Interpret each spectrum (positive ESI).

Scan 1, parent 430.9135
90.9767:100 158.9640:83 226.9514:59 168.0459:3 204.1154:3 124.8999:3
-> Likely salt cluster ion: C6H6O12Na7+. Confidence 0.84. tR 467 s.

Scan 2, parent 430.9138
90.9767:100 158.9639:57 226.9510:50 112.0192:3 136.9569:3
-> Likely salt cluster ion: C6H6O12Na7+. Confidence 0.84. tR 445 s.

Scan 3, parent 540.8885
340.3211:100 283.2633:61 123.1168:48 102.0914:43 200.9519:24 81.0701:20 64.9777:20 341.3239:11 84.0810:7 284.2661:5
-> Reads as inorganic or metal-containing ion. This scan alone may not settle the call. Confidence 0.59. tR 441 s.

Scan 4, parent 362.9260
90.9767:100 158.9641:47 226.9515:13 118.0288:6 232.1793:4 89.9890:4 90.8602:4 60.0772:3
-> Likely salt cluster ion: C5H5O10Na6+. Confidence 0.94. tR 426 s.

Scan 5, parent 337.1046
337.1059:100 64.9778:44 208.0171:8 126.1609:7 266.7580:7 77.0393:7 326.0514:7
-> Tentative composition C18H18NaO5+. This scan alone may not settle the call. tR 354 s.

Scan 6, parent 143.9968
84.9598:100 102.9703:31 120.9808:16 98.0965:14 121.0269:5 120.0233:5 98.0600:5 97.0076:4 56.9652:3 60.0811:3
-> Reads as inorganic or metal-containing ion. Confidence 0.80. tR 188 s.

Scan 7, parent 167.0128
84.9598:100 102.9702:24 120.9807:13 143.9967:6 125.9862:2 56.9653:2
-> Reads as inorganic or metal-containing ion. Confidence 0.80. tR 314 s.

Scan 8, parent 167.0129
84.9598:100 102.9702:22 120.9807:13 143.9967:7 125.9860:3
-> Reads as inorganic or metal-containing ion. Confidence 0.80. tR 267 s.

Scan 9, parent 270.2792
211.2056:100[C14H27O+ (C3H9N lost)] 270.2791:64[C17H36NO+ precursor] 95.0855:12[C7H11+ (C10H25NO lost)] 71.0858:10[C5H11+ (C12H25NO lost)] 81.0700:9[C6H9+ (C11H27NO lost)] 60.0812:9[C3H10N+] 85.1012:8[C6H13+ (C11H23NO lost)] 57.0704:7[C4H9+] 155.1430:6[C10H19O+ (C7H17N lost)] 85.0649:3
-> [M]+ of C17H36NO; best candidate, uncertain: trimethyl(5-oxotetradecyl)azanium, CCCCCCCCCC(=O)CCCC[N+](C)(C)C. Confidence 0.55. tR 308 s.
Structure candidates for C17H36NO [M]+, most likely first: trimethyl(5-oxotetradecyl)azanium, CCCCCCCCCC(=O)CCCC[N+](C)(C)C, p=0.55; not listed, p=0.45

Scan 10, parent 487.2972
375.1721:100[C21H28O4P+ (C8H16 lost)] 319.1096:50[C17H20O4P+ (C12H24 lost)] 57.0704:33[C4H9+] 263.0462:32[C13H12O4P+] 431.2358:17[C25H36O4P+ (C4H8 lost)] 487.2921:7[C29H44O4P+ precursor] 221.8402:5 252.1800:5 109.9783:4
-> [M+H]+ of C29H43O4P; best candidate, uncertain: CC(C)(C)c1cc2c(c(C(C)(C)C)c1)OP(=O)(O)Oc1c(cc(C(C)(C)C)cc1C(C)(C)C)C2. Likely class: Organic phosphoric acids and derivatives. Confidence 0.53. tR 438 s.
Structure candidates for C29H43O4P [M+H]+, most likely first: CC(C)(C)c1cc2c(c(C(C)(C)C)c1)OP(=O)(O)Oc1c(cc(C(C)(C)C)cc1C(C)(C)C)C2, p=0.53; CC(C)(C)c1ccc2c(C(C)(C)C)c1Cc1c(C(C)(C)C)ccc(c1C(C)(C)C)OP(=O)(O)O2, p=0.04; COP1(=O)Oc2c(cc(C(C)(C)C)cc2C(C)(C)C)-c2cc(C(C)(C)C)cc(C(C)(C)C)c2O1, p=0.04; CC(C)(C)c1cc2c(c(C(C)(C)C)c1)Cc1c(cc(C(C)(C)C)cc1C(C)(C)C)OP(=O)(O)O2, p=0.04; not listed, p=0.35

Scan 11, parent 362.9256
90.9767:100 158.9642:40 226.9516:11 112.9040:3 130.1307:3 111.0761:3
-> Likely salt cluster ion: C5H5O10Na6+. Confidence 0.94. tR 448 s.

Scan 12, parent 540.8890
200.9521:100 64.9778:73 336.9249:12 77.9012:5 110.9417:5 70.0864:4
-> Reads as inorganic or metal-containing ion. Confidence 0.80. tR 463 s.

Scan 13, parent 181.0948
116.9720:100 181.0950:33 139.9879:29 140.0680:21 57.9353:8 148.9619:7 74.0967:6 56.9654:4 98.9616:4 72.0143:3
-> Tentative composition C7H14N2NaO2+. Much of the strong signal is not assigned to this ion. tR 459 s.

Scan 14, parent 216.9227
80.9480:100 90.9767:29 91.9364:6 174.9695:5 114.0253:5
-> Reads as inorganic or metal-containing ion. Confidence 0.65. tR 442 s.

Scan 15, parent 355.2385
124.0757:100[C7H10NO+] 159.1169:98[C12H15+ (C10H16N2O2 lost)] 185.1323:78[C14H17+ (C8H14N2O2 lost)] 98.0600:53[C5H8NO+] 270.1861:38[C18H24NO+ (C4H7NO lost)] 355.2358:26[C22H31N2O2+ precursor] 209.1286:18[C11H17N2O2+ (C11H14 lost)] 157.1008:13[C12H13+ (C10H18N2O2 lost)] 86.0602:13[C4H8NO+] 112.0754:8[C6H10NO+]
-> Tentative composition C22H31N2O2+. Confidence 0.52. tR 293 s.

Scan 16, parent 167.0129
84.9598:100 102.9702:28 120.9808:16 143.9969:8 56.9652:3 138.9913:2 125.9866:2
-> Reads as inorganic or metal-containing ion. Confidence 0.80. tR 360 s.

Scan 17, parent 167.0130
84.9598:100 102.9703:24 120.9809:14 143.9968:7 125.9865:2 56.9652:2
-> Reads as inorganic or metal-containing ion. Confidence 0.80. tR 245 s.

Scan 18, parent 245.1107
189.0482:100[C10H9N2S+ (C4H8 lost)] 245.1108:56[C14H17N2S+ precursor] 204.0719:33[C11H12N2S+•] 203.0631:7[C11H11N2S+ (C3H6 lost)] 171.0917:5[C11H11N2+ (C3H6S lost)] 124.9679:4 66.9805:3
-> Tentative composition C14H17N2S+. This scan alone may not settle the call. Confidence 0.83. tR 278 s.

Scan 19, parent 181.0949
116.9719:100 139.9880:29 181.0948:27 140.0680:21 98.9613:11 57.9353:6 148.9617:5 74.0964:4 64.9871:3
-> Tentative composition C7H14N2NaO2+. Much of the strong signal is not assigned to this ion. tR 437 s.

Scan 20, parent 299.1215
281.1106:100[C17H17N2S+ (H2O lost)] 165.0484:29[C8H9N2S+ (C9H10O lost)] 117.0699:16[C9H9+ (C8H10N2OS lost)] 163.0328:13[C8H7N2S+ (C9H12O lost)] 164.0402:7 299.1213:7[C17H19N2OS+ precursor] 115.0542:3 247.1216:2
-> [M+H]+ of C17H18N2OS; best candidate, uncertain: Cc1ccc2nc(SCC(C)(O)c3ccccc3)[nH]c2c1. Likely class: Benzimidazoles. Confidence 0.62. tR 221 s.
Structure candidates for C17H18N2OS [M+H]+, most likely first: Cc1ccc2nc(SCC(C)(O)c3ccccc3)[nH]c2c1, p=0.62; not listed, p=0.38

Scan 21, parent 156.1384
72.0811:100[C4H10N+ (C5H8O lost)] 57.0704:17[C4H9+ (C5H9NO lost)] 55.0548:4 114.9649:3 72.9375:3 113.9637:3 74.0967:2
-> Likely formula C9H17NO ([M+H]+, ion C9H18NO+). Confidence 0.72. tR 200 s.

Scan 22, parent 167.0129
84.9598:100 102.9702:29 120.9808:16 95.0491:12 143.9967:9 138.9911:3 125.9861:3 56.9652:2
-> Reads as inorganic or metal-containing ion. Confidence 0.80. tR 338 s.

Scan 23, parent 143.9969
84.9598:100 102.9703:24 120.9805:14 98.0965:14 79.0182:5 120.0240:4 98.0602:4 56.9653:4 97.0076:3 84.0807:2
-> Reads as inorganic or metal-containing ion. Confidence 0.80. tR 272 s.

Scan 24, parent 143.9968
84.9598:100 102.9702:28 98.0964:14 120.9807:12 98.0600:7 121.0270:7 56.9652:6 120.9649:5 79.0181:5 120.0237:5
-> Reads as inorganic or metal-containing ion. Confidence 0.80. tR 295 s.

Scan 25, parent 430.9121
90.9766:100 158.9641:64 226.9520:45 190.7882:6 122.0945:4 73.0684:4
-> Reads as inorganic or metal-containing ion. Confidence 0.80. tR 423 s.

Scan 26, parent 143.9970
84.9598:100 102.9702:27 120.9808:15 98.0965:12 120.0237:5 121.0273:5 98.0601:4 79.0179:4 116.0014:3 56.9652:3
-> Likely calcium adduct ion: CaC3H6NO3+. Confidence 0.58. tR 224 s.

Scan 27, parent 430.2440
216.1231:100[C10H18NO4+] 123.1168:28[C9H15+] 159.0652:26[C7H11O4+ from *CCOC(=O)CCC(=O)OC] 430.2434:25[C21H36NO8+ precursor] 115.0390:12[C5H7O3+ from *C(=O)CCC(=O)OC] 81.0701:9[C6H9+] 102.0913:8[C5H12NO+] 84.0810:7[C5H10N+ tetrahydropyridinium (piperidine type)] 99.0440:5[C5H7O2+] 242.1394:4
-> Likely COC(=O)CCC(=O)OCCN1C(C)(C)CC(OC(=O)CCC(=O)OC)CC1(C)C (C21H35NO8, [M+H]+). Likely class: Carboxylic acids and derivatives. Confidence 0.78. tR 189 s.
Structure candidates for C21H35NO8 [M+H]+, most likely first: COC(=O)CCC(=O)OCCN1C(C)(C)CC(OC(=O)CCC(=O)OC)CC1(C)C, p=0.78; not listed, p=0.22

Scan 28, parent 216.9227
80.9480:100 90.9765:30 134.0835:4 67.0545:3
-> Reads as inorganic or metal-containing ion. Confidence 0.65. tR 465 s.

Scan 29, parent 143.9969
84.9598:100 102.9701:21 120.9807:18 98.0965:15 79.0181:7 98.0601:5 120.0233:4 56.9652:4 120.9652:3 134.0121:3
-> Likely calcium adduct ion: CaC3H6NO3+. Confidence 0.58. tR 249 s.

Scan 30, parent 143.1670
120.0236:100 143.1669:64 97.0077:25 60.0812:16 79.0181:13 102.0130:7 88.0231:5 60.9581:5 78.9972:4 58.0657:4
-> No confident match or formula. tR 193 s.

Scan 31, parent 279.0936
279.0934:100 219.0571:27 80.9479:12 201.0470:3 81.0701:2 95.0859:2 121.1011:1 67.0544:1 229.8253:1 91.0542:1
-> Tentative composition C18H16OP+. tR 288 s.

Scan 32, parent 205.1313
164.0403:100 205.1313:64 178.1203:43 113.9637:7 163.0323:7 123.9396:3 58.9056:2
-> Tentative composition C10H18N2NaO+. tR 202 s.

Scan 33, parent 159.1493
57.0704:100[C4H9+ from *CCCC] 117.9594:46 90.9767:45 103.0866:38[C4H11N2O+ from *N(CCCC)N=O] 159.1491:19[C8H19N2O+ precursor] 135.9704:14 76.9331:13 100.0757:11[C5H10NO+ (C3H9N lost)] 94.9437:9 146.9610:3
-> Likely N-Nitrosodibutylamine (NDBA), CCCCN(CCCC)N=O (C8H18N2O, [M+H]+). Likely class: Organonitrogen compounds. Confidence 0.72. tR 315 s.
Structure candidates for C8H18N2O [M+H]+, most likely first: N-Nitrosodibutylamine (NDBA), CCCCN(CCCC)N=O, p=0.72; N,N-bis(2-methylpropyl)nitrous amide, CC(C)CN(CC(C)C)N=O, p=0.09; not listed, p=0.19

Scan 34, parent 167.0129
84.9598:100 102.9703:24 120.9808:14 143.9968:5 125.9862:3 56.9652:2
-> Reads as inorganic or metal-containing ion. Confidence 0.80. tR 291 s.

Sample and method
Source given for the study: environmental samples
MS platform: Q Exactive
Method: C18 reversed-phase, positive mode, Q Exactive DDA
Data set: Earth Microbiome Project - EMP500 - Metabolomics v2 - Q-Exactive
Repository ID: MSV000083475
